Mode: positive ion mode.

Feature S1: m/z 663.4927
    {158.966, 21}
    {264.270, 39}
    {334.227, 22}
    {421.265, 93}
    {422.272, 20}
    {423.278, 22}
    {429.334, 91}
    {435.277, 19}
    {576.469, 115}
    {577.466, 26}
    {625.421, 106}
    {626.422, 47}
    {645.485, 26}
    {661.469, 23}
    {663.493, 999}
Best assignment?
Tentatively Topostin D (D640), CCCCCCCCCCCCCC(CC(=O)NCC(=O)NC(CO)C(=O)O)OC(=O)CCCCCCCCCCCC(C)C or a related isomer (C36H68N2O7, [M+Na]+). Likely class: Carboxylic acids and derivatives. This scan alone may not settle the call. Elutes at 586 s.
Possible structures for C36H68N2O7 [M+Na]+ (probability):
  CC(C)CCCCCCCCCCCC(=O)OC(CCCCCCCCCCC(C)C)CC(=O)NCC(=O)NC(CO)C(=O)O: 28%
  NAGlySer 15:0/16:0, CCCCCCCCCCCCCCC(=O)OC(CCCCCCCC)CCCCCCC(=O)NCC(=O)NC(CO)C(=O)O: 13%
  Topostin D (D640), CCCCCCCCCCCCCC(CC(=O)NCC(=O)NC(CO)C(=O)O)OC(=O)CCCCCCCCCCCC(C)C: 10%
  not listed: 49%
Peak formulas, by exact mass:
  663.493 = C36H68N2NaO7+ (precursor)
  429.334 = C26H46NaO3+
  421.265 = C21H38N2NaO5+

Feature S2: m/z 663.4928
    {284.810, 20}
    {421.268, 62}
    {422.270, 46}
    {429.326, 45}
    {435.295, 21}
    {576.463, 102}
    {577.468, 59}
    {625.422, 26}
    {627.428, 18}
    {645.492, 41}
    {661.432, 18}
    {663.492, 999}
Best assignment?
The ion is C36H68N2NaO7+. This scan alone may not settle the call. Elutes at 587 s.

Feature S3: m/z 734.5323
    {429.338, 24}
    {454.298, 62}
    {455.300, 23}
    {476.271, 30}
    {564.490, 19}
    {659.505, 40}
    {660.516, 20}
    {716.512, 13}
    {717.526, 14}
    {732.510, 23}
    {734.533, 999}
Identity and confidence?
Tentative composition C41H72N3O8+. This scan alone may not settle the call. Elutes at 588 s.

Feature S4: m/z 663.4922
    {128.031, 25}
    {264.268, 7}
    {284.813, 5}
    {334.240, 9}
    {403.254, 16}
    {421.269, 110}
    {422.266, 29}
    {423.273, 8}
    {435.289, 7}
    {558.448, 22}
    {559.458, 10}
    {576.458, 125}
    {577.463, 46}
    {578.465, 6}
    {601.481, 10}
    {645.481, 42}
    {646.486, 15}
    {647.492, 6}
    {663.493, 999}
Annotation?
Tentatively Topostin D (D640), CCCCCCCCCCCCCC(CC(=O)NCC(=O)NC(CO)C(=O)O)OC(=O)CCCCCCCCCCCC(C)C or a related isomer (C36H68N2O7, [M+Na]+). Likely class: Carboxylic acids and derivatives. Elutes at 589 s.
Possible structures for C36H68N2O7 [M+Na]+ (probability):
  CC(C)CCCCCCCCCCCC(=O)OC(CCCCCCCCCCC(C)C)CC(=O)NCC(=O)NC(CO)C(=O)O: 30%
  Topostin D (D640), CCCCCCCCCCCCCC(CC(=O)NCC(=O)NC(CO)C(=O)O)OC(=O)CCCCCCCCCCCC(C)C: 11%
  NAGlySer 15:0/16:0, CCCCCCCCCCCCCCC(=O)OC(CCCCCCCC)CCCCCCC(=O)NCC(=O)NC(CO)C(=O)O: 4%
  CC(C)CCCCCCCCCCCC(CC(=O)NCC(=O)NC(CO)C(=O)O)OC(=O)CCCCCCCCCCC(C)C (in silico): 3%
  not listed: 52%
Peak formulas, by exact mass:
  663.493 = C36H68N2NaO7+ (precursor)
  645.481 = C36H66N2NaO6+ (loss of H2O)
  403.254 = C21H36N2NaO4+
  264.268 = C18H34N+
  128.031 = C3H7NNaO3+

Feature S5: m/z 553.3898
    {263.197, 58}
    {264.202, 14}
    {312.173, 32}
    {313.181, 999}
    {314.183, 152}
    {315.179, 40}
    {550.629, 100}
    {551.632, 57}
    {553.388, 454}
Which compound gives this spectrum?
C30H58NaO5S+; most likely C30H58O5S as [M+Na]+. No structure assigned. Elutes at 590 s.
Possible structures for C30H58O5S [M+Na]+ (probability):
  Didodecyl 3,3'-sulphinylbispropionate, CCCCCCCCCCCCOC(=O)CC[S+]([O-])CCC(=O)OCCCCCCCCCCCC: 37%
  not listed: 63%
Peak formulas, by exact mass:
  553.388 = C30H58NaO5S+ (precursor)
  313.181 = C15H30NaO3S+
  263.197 = C15H28NaO2+

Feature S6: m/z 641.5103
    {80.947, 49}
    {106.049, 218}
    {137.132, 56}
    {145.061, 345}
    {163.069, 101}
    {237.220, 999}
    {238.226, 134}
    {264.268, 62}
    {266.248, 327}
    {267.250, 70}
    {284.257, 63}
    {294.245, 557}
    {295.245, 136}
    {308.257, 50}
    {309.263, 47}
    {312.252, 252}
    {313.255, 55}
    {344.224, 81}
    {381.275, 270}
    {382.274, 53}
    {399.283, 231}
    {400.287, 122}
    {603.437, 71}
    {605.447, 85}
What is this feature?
C36H69N2O7+; most likely C36H68N2O7 as [M+H]+. No structure assigned. Likely class: Carboxylic acids and derivatives. Elutes at 591 s.
Possible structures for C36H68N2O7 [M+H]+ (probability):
  Topostin D (D640), CCCCCCCCCCCCCC(CC(=O)NCC(=O)NC(CO)C(=O)O)OC(=O)CCCCCCCCCCCC(C)C: 21%
  CC(C)CCCCCCCCCCCC(=O)OC(CCCCCCCCCCC(C)C)CC(=O)NCC(=O)NC(CO)C(=O)O: 20%
  NAGlySer 15:0/16:0, CCCCCCCCCCCCCCC(=O)OC(CCCCCCCC)CCCCCCC(=O)NCC(=O)NC(CO)C(=O)O: 13%
  not listed: 46%
Peak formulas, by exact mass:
  399.283 = C21H39N2O5+
  381.275 = C21H37N2O4+
  312.252 = C18H34NO3+
  308.257 = C19H34NO2+
  284.257 = C17H34NO2+
  266.248 = C17H32NO+
  264.268 = C18H34N+
  237.220 = C16H29O+
  145.061 = C5H9N2O3+
  137.132 = C10H17+
  106.049 = C3H8NO3+

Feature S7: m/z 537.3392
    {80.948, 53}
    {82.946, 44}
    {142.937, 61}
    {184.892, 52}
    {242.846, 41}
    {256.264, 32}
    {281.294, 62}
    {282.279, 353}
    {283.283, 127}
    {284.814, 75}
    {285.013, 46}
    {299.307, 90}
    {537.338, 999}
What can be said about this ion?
Tentative composition C28H50NaO8+. This ion alone may not settle the call. Elutes at 593 s.

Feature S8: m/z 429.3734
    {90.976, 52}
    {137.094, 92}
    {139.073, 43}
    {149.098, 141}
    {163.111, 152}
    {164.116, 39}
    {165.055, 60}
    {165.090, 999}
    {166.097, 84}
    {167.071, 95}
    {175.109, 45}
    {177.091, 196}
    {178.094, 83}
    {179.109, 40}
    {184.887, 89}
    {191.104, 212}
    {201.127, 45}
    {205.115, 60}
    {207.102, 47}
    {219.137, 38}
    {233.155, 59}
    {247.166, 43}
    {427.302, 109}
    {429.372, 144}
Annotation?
The ion is C29H49O2+. Likely class: Prenol lipids. This scan alone may not settle the call. Elutes at 594 s.
Possible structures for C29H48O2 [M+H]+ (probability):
  C=C(C)CCCC(C)CCCC(C)CCCC1(C)CCc2c(C)c(O)c(C)c(C)c2O1: 30%
  C=C(C)C(CCC(C)CCCC(C)C)CCC1(C)CCc2c(C)c(O)c(C)c(C)c2O1: 3%
  not listed: 67%
Peak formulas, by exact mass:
  429.372 = C29H49O2+ (precursor)
  201.127 = C14H17O+
  177.091 = C11H13O2+
  165.090 = C10H13O2+
  163.111 = C11H15O+

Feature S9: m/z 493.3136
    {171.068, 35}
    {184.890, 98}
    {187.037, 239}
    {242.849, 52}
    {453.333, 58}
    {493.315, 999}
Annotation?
Tentative composition C26H46NaO7+. This ion alone may not settle the call. Elutes at 603 s.

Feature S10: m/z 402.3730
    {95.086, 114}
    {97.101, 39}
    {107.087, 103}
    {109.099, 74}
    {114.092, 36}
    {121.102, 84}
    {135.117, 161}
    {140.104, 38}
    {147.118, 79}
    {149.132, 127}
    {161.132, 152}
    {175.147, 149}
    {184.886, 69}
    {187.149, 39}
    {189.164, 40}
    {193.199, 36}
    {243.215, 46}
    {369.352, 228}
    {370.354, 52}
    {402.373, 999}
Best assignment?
Tentative composition C27H48NO+. This scan alone may not settle the call. Elutes at 603 s.

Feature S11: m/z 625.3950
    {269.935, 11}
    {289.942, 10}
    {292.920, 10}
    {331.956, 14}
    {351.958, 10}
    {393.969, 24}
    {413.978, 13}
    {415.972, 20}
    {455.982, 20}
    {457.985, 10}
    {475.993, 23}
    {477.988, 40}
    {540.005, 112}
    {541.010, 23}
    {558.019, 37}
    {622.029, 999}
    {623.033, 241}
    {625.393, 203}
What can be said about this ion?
Tentative composition C34H57O10+. This spectrum alone may not be enough to confirm it. Much of the strong signal is not assigned to this ion. Elutes at 609 s.

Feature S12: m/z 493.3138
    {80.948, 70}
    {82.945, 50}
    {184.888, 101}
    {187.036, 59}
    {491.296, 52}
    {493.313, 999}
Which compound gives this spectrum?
The ion is C26H46NaO7+. This ion alone may not settle the call. Elutes at 612 s.

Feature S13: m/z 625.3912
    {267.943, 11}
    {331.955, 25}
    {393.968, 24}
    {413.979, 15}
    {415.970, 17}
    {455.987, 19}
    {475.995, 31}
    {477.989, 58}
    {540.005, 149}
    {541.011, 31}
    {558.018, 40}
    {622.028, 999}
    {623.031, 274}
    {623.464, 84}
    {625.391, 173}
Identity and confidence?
Tentative composition C32H58NaO10+. This ion alone may not settle the call. Much of the strong signal is not assigned to this ion. Elutes at 616 s.

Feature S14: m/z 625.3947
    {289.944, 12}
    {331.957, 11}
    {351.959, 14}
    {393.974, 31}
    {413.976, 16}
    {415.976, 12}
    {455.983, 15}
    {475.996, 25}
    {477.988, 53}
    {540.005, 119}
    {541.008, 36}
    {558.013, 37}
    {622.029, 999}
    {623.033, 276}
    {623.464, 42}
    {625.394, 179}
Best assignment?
Tentative composition C32H58NaO10+. This ion alone may not settle the call. Much of the strong signal is not assigned to this ion. Elutes at 618 s.

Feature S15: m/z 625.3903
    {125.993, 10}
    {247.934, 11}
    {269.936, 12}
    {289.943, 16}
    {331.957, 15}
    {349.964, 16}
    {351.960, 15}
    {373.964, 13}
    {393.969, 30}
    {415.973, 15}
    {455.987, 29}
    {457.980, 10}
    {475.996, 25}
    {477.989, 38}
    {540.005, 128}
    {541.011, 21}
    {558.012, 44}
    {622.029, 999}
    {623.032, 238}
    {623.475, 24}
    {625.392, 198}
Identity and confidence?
Tentative composition C32H58NaO10+. This ion alone may not settle the call. Much of the strong signal is not assigned to this ion. Elutes at 619 s.

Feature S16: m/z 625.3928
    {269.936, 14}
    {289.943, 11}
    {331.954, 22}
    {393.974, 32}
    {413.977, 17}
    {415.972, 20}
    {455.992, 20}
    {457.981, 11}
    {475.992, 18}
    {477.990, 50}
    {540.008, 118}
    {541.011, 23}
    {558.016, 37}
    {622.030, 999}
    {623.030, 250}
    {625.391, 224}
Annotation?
The ion is C32H58NaO10+. This ion alone may not settle the call. Much of the strong signal is not assigned to this ion. Elutes at 624 s.

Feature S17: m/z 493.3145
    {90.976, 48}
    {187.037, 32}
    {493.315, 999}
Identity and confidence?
Tentative composition C26H46NaO7+. This ion alone may not settle the call. Elutes at 643 s.

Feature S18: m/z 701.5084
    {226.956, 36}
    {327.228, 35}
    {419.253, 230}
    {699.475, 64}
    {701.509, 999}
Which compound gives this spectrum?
Tentative composition C44H70NaO5+. This scan alone may not settle the call. Elutes at 649 s.
Peak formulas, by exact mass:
  701.509 = C44H70NaO5+ (precursor)
  419.253 = C26H36NaO3+
  327.228 = C20H32NaO2+

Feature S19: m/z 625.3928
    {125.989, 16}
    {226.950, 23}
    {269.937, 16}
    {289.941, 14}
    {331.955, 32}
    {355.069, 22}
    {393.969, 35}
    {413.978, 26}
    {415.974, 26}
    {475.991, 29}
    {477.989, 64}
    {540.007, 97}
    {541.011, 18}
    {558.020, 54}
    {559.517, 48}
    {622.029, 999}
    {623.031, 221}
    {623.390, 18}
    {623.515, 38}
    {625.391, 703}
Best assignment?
Tentative composition C32H58NaO10+. This ion alone may not settle the call. Much of the strong signal is not assigned to this ion. Elutes at 679 s.

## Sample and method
Sample origin: Homo sapiens
Instrument: maXis
Study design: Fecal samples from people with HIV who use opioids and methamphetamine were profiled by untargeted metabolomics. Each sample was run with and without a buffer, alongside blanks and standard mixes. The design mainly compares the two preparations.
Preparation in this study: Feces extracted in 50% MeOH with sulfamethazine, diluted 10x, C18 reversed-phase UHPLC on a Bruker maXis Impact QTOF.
Extract: 50% methanol
Method: C18 RP-UHPLC, Bruker maXis Impact
Material: feces
Treatment: no buffer
Clinical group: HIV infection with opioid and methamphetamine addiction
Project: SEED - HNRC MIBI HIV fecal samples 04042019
